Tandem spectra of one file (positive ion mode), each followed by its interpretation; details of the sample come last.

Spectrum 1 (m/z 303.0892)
m=79.0544 h=29 <C6H7+>
m=81.0700 h=14 <C6H9+>
m=83.0493 h=25 <C5H7O+>
m=91.0543 h=82 <C7H7+>
m=93.0699 h=32 <C7H9+>
m=95.0492 h=19 <C6H7O+>
m=105.0699 h=40 <C8H9+>
m=107.0492 h=17 <C7H7O+>
m=107.0857 h=11 <C8H11+>
m=117.0699 h=17 <C9H9+>
m=119.0492 h=58 <C8H7O+>
m=119.0856 h=97 <C9H11+>
m=121.1014 h=12 <C9H13+>
m=123.0804 h=12 <C8H11O+>
m=129.0699 h=14 <C10H9+>
m=131.0856 h=12 <C10H11+>
m=147.0806 h=25 <C10H11O+>
m=148.0883 h=15 <C10H12O+•>
m=149.0962 h=100 <C10H13O+>
m=151.0578 h=17 <C9H11S+>
m=165.0910 h=24 <C10H13O2+>
m=303.0898 h=14 <C13H19O6S+ (precursor)>
Interpretation: Best ion formula, uncertain: C13H19O6S+. This ion alone may not settle the call. Eluted at 536 s.

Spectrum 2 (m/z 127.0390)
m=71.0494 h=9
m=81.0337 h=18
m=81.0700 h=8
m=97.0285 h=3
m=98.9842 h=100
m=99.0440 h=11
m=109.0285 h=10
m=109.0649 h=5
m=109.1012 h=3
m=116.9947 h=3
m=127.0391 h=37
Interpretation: Composition C6H7O3+; not identified further. Possibly formed in the source. Some main peaks are unassigned, so the spectrum may be mixed. Eluted at 537 s.

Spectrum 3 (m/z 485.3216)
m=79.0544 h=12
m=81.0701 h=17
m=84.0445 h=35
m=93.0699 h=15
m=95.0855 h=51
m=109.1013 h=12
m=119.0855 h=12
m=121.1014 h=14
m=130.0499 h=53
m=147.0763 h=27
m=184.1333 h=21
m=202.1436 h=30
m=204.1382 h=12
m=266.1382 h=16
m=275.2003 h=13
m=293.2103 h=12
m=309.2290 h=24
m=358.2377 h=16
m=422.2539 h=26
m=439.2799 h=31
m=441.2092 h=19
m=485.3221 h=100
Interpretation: Losses from the precursor: C2H6O to 439.2799. By mass alone: 147.0763 C5H11N2O3+, 130.0499 C5H8NO3+, 121.1014 C9H13+, 119.0855 C9H11+, 109.1013 C8H13+, 95.0855 C7H11+, 93.0699 C7H9+, 84.0445 C4H6NO+, 81.0701 C6H9+, 79.0544 C6H7+. Commonly read as 84.0445 (glutamate or glutamine fragment), though other structures fit. Eluted at 585 s.

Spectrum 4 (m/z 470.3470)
m=79.0543 h=13 <C6H7+>
m=81.0700 h=17 <C6H9+>
m=86.0965 h=36 <C5H12N+>
m=93.0700 h=15 <C7H9+>
m=95.0855 h=52 <C7H11+>
m=97.1012 h=21 <C7H13+>
m=107.0856 h=11 <C8H11+>
m=109.1012 h=11 <C8H13+>
m=125.0962 h=13 <C8H13O+>
m=194.1176 h=50 <C11H16NO2+>
m=220.1334 h=10 <C13H18NO2+>
m=250.1801 h=90 <C15H24NO2+>
m=256.1550 h=10 <C13H22NO4+>
m=268.1905 h=97 <C15H26NO3+>
m=270.2061 h=13 <C15H28NO3+>
m=293.2107 h=11 <C18H29O3+>
m=314.1956 h=38 <C16H28NO5+>
m=378.3006 h=36 <C23H40NO3+ (loss of C3H8O3)>
m=388.2486 h=25
m=406.2552 h=13
m=424.3107 h=39
m=470.3487 h=100 <C26H48NO6+ (precursor)>
Interpretation: Best ion formula, uncertain: C26H48NO6+. Eluted at 621 s.

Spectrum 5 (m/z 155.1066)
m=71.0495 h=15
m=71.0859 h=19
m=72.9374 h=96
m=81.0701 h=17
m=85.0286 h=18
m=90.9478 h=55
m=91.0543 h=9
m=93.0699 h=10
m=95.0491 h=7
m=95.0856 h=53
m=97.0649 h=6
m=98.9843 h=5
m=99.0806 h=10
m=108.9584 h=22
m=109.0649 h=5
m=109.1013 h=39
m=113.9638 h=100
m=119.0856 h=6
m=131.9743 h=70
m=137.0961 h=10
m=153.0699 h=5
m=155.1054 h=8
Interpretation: Ion C9H15O2+, likely [M+H]+ of C9H14O2; structure open. Some main peaks are unassigned, so the spectrum may be mixed. Eluted at 628 s.

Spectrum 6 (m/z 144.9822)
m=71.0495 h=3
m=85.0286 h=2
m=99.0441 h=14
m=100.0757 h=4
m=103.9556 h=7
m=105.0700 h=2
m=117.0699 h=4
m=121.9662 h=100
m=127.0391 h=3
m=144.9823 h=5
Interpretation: Reads as inorganic or metal-containing ion. This scan alone may not settle the call. Eluted at 630 s.

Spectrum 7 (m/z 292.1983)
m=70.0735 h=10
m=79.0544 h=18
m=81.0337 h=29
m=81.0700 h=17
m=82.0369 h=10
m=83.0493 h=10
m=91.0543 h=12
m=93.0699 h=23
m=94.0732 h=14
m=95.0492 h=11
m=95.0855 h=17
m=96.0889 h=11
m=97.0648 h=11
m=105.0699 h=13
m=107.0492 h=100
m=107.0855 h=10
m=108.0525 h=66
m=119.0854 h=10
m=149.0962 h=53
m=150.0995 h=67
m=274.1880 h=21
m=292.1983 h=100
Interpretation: Composition C18H27O3+; not identified further. The selected precursor is its M+1 isotope peak. Eluted at 665 s.

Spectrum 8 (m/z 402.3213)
m=79.0545 h=11 <C6H7+>
m=81.0701 h=64 <C6H9+>
m=93.0699 h=14 <C7H9+>
m=95.0856 h=57 <C7H11+>
m=105.0699 h=10 <C8H9+>
m=107.0857 h=14 <C8H11+>
m=109.1013 h=37 <C8H13+>
m=121.1013 h=11 <C9H13+>
m=123.1169 h=21 <C9H15+>
m=131.0858 h=12 <C10H11+>
m=133.1013 h=10 <C10H13+>
m=147.1169 h=10 <C11H15+>
m=159.1170 h=10 <C12H15+>
m=163.1118 h=19 <C11H15O+>
m=173.1323 h=10 <C13H17+>
m=229.1954 h=21
m=247.2056 h=27
m=257.1899 h=22
m=275.2004 h=100
m=293.2469 h=66 <C19H33O2+>
m=321.2424 h=50 <C20H33O3+ (loss of C2H11NO2)>
m=361.2360 h=17
Interpretation: Ion C22H44NO5+, likely [M+NH4]+ of C22H40O5; structure open. Eluted at 789 s.

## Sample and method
Organism or sample type: Solanum lycopersicum
Acquired on: Q Exactive
Sample: material: Seedling; method: Scherzo column, positive ESI, Q Exactive; extract: methanol-water (1:1); time: 48h
Project: Tomato Endophyte Positive Mode
